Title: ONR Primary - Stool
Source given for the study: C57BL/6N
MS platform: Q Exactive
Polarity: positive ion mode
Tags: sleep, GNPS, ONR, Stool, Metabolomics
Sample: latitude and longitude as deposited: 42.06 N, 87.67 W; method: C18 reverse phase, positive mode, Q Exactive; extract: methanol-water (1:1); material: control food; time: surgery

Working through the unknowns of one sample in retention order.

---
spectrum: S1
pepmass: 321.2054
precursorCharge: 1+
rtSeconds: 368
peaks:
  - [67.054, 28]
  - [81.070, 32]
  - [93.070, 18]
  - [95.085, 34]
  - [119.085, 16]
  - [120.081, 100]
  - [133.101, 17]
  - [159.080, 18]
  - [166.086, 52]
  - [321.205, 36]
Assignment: By mass alone: 133.101 C10H13+, 120.081 C8H10N+, 119.085 C9H11+, 95.085 C7H11+, 93.070 C7H9+, 81.070 C6H9+, 67.054 C5H7+. Possible markers: 120.081 (phenylalanine immonium).

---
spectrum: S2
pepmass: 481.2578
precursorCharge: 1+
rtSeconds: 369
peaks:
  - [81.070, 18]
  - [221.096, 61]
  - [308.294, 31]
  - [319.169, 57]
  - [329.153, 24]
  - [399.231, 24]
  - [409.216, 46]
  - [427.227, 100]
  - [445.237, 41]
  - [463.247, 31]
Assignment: Losses from the precursor: H2O to 463.247, 2 H2O to 445.237, 3 H2O to 427.227. Fragment formulas: 427.227 C29H31O3+, 221.096 C16H13O+. Likely formula C29H36O6 ([M+H]+, ion C29H37O6+). (p = 0.79)

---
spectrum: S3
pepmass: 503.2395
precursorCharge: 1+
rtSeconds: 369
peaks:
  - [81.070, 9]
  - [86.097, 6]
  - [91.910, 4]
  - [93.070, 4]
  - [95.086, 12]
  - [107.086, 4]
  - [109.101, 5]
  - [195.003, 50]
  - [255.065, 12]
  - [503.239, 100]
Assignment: By mass alone: 109.101 C8H13+, 107.086 C8H11+, 95.086 C7H11+, 93.070 C7H9+, 86.097 C5H12N+, 81.070 C6H9+.

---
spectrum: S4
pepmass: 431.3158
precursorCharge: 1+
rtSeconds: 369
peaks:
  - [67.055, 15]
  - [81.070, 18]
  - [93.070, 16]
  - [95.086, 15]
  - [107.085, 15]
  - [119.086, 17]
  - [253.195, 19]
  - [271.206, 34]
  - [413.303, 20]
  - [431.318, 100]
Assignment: By mass alone: 119.086 C9H11+, 107.085 C8H11+, 95.086 C7H11+, 93.070 C7H9+, 81.070 C6H9+, 67.055 C5H7+.

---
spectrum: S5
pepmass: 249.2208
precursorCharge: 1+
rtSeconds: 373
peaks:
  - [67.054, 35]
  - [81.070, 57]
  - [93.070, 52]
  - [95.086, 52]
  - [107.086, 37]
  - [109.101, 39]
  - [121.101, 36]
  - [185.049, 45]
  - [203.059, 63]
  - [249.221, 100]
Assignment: Main product ions: 95.086 C7H11+, 93.070 C7H9+, 81.070 C6H9+. Composition C17H29O+; not identified further. (p = 0.99)

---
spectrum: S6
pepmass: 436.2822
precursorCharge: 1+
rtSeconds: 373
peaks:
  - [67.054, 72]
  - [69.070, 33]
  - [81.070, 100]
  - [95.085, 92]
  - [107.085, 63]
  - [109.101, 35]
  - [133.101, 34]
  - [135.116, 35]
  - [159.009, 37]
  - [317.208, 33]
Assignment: Tentative formulas, best first: C21H43NO6P+ (score 0.57, explains 91%). If right, neutral C21H42NO6P, [M+H]+. Under C21H43NO6P+: fragments: 95.085 C7H11+, 81.070 C6H9+, 67.054 C5H7+.

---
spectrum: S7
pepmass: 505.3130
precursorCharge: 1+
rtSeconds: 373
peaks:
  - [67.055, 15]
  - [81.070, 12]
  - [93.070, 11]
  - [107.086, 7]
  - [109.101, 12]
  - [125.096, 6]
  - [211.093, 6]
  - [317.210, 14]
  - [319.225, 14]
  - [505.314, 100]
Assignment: Likely formula C27H46O7 ([M+Na]+, ion C27H46NaO7+). A better scan would help confirm this. (p = 0.72)

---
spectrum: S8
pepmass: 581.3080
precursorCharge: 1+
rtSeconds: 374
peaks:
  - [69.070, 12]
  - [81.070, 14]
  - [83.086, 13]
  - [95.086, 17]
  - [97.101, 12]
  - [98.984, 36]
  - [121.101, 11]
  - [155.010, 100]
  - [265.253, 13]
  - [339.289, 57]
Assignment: Main product ions: 339.289 C21H39O3+, 155.010 C3H8O5P+, 98.984 H4O4P+, 95.086 C7H11+, 83.086 C6H11+, 81.070 C6H9+. Tentatively the lipid LPI 18:1 (C27H51O12P, [M+H-H2O]+). (p = 0.54)

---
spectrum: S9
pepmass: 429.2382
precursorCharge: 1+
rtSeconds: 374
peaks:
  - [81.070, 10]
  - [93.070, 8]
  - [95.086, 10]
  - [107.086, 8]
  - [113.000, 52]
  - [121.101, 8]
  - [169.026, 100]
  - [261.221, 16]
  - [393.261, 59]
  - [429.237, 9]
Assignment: Losses from the precursor: HCl to 393.261. By mass alone: 121.101 C9H13+, 107.086 C8H11+, 95.086 C7H11+, 93.070 C7H9+, 81.070 C6H9+.

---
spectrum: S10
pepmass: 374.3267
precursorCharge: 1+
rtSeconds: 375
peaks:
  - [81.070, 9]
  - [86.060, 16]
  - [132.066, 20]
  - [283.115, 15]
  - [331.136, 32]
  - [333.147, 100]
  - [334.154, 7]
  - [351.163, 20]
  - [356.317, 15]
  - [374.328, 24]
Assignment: Losses from the precursor: H2O to 356.317. Composition C21H44NO4+; not identified further. A better scan would help confirm this. Much of the strong signal is not assigned to this ion.

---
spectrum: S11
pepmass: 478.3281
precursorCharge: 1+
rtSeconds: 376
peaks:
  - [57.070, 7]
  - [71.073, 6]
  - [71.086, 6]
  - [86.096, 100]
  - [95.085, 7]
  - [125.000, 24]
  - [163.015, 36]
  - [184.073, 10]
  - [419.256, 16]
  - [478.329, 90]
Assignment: Losses from the precursor: C3H9N to 419.256. Fragments: 163.015 C5H8O4P+, 86.096 C5H12N+. Probably LPC 16:0, C24H50NO7P, as [M+H-H2O]+. (p = 0.82)

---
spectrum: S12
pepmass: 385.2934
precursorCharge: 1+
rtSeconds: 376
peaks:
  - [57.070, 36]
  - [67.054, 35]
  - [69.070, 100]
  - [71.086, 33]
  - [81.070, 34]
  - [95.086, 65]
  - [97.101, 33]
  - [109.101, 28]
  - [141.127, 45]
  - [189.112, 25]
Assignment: Fragment formulas: 141.127 C9H17O+, 95.086 C7H11+, 69.070 C5H9+, 57.070 C4H9+. Ion formula probably C22H41O5+. (p = 0.70)

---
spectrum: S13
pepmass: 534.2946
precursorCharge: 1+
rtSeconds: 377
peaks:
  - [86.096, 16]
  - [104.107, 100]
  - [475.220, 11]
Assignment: Losses from the precursor: C3H9N to 475.220. Fragment formulas: 475.220 C21H41KO7P+, 104.107 C5H14NO+, 86.096 C5H12N+. Probably LPC 16:0, C24H50NO7P, as [M+K]+. (p = 0.82)

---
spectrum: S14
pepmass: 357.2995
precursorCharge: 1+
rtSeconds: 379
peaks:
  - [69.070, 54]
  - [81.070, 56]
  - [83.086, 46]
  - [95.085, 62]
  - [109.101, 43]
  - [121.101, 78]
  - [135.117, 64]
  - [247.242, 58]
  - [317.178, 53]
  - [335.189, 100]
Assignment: Main product ions: 247.242 C18H31+, 135.117 C10H15+, 121.101 C9H13+, 95.085 C7H11+, 81.070 C6H9+, 69.070 C5H9+. Composition C21H41O4+; not identified further. (p = 1.00)

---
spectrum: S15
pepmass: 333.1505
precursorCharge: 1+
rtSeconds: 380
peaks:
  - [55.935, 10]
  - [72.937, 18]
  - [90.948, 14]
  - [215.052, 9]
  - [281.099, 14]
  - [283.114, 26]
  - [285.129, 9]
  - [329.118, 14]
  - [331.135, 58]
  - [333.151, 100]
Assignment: No confident match or formula.

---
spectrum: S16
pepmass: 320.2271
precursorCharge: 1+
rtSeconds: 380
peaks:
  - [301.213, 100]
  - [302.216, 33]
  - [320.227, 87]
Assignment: Likely formula C18H32O3 ([M+Na]+, ion C18H32NaO3+). The selected precursor is its M+1 isotope peak. (p = 0.77)

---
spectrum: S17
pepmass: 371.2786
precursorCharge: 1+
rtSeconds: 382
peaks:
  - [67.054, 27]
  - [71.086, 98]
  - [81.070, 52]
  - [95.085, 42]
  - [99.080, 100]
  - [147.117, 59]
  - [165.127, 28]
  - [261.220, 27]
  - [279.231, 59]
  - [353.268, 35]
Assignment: Losses from the precursor: H2O to 353.268. Fragments: 279.231 C18H31O2+, 147.117 C11H15+, 99.080 C6H11O+, 71.086 C5H11+. Probably MG 18:2;O, C21H38O5, as [M+H]+. (p = 0.71)

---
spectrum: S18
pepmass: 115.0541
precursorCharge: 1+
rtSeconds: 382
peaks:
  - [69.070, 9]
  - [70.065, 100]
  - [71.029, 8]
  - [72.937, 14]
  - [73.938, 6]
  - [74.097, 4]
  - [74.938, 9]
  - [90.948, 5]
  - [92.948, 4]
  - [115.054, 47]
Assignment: Unknown.

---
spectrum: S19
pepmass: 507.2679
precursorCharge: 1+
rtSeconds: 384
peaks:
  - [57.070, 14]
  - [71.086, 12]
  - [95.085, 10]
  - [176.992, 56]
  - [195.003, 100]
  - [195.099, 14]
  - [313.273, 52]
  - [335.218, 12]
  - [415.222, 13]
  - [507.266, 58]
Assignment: By mass alone: 95.085 C7H11+, 71.086 C5H11+, 57.070 C4H9+.

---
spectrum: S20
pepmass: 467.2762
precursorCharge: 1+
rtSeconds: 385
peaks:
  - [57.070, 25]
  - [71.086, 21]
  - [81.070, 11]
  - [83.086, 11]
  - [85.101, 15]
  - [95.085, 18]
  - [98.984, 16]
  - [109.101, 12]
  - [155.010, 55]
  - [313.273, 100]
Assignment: Fragment formulas: 313.273 C19H37O3+, 155.010 C3H8O5P+, 57.070 C4H9+. Ion formula probably C22H44O8P+. Likely class: Glycerophospholipids. (p = 0.68)

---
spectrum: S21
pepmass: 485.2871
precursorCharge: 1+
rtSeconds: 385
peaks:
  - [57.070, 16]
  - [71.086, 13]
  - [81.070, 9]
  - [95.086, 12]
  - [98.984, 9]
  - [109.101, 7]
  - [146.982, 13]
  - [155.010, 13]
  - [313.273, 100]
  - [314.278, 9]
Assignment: Fragment formulas: 313.273 C19H37O3+, 57.070 C4H9+. Tentatively the lipid LPG 16:0 (C22H45O9P, [M+H]+). (p = 0.66)

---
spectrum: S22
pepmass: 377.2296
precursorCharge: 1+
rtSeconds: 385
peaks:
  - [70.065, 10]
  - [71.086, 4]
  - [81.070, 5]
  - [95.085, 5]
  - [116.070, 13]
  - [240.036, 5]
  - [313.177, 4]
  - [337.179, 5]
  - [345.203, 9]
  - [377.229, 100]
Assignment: Losses from the precursor: CH4O to 345.203. By mass alone: 116.070 C5H10NO2+, 95.085 C7H11+, 81.070 C6H9+, 71.086 C5H11+, 70.065 C4H8N+. Possible markers: 70.065 (proline immonium).

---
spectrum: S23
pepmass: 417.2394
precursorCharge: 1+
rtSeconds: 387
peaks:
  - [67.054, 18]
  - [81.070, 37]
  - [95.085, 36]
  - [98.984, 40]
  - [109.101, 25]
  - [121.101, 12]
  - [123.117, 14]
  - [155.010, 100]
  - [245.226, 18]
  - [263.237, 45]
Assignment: Ion formula probably C21H38O6P+. (p = 0.64).
Candidates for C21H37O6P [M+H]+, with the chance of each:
- CPA(18:2(9Z,12Z)/0:0), CCCCCC=CCC=CCCCCCCCC(=O)OCC1COP(=O)(O)O1 (43%)
- not listed (57%)

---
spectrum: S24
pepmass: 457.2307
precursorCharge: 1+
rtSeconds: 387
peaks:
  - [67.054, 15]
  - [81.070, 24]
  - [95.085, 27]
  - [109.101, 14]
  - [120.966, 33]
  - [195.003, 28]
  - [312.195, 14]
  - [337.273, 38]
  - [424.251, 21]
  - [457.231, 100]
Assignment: Assigned ions: 195.003 C3H9NaO6P+, 95.085 C7H11+. Composition C21H39NaO7P+; not identified further. (p = 0.94)

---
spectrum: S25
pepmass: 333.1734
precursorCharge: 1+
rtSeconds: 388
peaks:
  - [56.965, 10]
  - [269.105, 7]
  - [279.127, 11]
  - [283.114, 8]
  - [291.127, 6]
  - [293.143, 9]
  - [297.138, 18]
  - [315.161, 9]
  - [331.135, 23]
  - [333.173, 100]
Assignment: Reads as metal adduct ion. (p = 0.55)

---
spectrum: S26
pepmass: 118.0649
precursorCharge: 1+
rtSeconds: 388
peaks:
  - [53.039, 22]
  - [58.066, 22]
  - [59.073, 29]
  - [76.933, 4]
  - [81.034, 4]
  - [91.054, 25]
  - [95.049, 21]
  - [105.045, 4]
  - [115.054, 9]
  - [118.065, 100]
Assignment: Losses from the precursor: HCN to 91.054. Assigned ions: 91.054 C7H7+, 53.039 C4H5+. Composition C8H8N+; not identified further.

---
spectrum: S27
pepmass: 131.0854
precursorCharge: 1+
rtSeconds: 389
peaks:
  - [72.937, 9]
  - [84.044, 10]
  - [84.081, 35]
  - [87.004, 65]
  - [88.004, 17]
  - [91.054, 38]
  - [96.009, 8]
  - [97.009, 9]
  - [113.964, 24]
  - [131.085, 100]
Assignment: By mass alone: 91.054 C7H7+. Possible markers: 91.054 (benzyl or tropylium).

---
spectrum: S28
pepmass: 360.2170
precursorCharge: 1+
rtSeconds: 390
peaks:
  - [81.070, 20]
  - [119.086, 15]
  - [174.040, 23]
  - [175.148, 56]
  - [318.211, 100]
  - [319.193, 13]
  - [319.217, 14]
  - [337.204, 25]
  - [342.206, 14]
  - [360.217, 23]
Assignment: Losses from the precursor: H2O to 342.206. Ion formula probably C21H30NO4+. A better scan would help confirm this.

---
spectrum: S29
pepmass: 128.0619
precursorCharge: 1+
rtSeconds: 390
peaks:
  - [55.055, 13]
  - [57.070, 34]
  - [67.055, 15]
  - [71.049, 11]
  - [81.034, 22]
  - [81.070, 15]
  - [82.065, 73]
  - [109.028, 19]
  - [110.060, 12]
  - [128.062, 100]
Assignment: By mass alone: 67.055 C5H7+.

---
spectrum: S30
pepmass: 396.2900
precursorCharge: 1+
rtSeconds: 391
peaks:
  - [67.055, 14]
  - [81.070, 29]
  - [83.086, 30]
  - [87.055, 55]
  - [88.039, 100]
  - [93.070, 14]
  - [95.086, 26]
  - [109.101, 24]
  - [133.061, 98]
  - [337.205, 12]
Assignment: By mass alone: 109.101 C8H13+, 95.086 C7H11+, 93.070 C7H9+, 88.039 C3H6NO2+, 87.055 C3H7N2O+, 83.086 C6H11+, 81.070 C6H9+, 67.055 C5H7+.

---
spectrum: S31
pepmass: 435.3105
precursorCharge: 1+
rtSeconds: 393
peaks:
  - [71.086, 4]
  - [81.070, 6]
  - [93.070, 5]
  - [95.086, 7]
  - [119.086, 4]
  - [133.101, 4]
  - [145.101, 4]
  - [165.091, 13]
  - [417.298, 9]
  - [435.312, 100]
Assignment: Ion formula probably C26H43O5+. A better scan would help confirm this. (p = 0.73)

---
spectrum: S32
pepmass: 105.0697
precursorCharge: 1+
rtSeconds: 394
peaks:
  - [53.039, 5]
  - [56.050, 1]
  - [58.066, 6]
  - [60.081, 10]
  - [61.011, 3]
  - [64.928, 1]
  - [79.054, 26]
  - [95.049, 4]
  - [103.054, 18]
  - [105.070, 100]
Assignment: Fragments: 79.054 C6H7+, 53.039 C4H5+. Composition C8H9+; not identified further.

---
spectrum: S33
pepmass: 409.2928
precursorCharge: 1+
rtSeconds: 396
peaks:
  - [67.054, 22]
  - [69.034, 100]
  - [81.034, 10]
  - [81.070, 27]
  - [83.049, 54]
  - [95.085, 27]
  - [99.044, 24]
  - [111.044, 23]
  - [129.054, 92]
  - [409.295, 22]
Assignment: Tentative formulas, best first: C24H41O5+ (score 0.53, explains 100%). If right, neutral C24H40O5, [M+H]+. Under C24H41O5+: peaks explained: 129.054 C6H9O3+, 69.034 C4H5O+.

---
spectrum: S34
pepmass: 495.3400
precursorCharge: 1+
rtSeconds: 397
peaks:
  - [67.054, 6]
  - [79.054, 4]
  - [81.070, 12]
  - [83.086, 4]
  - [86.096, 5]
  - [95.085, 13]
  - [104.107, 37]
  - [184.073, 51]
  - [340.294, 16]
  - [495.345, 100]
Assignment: By mass alone: 104.107 C5H14NO+, 95.085 C7H11+, 86.096 C5H12N+, 83.086 C6H11+, 81.070 C6H9+, 79.054 C6H7+, 67.054 C5H7+. Possible markers: 104.107 (choline).
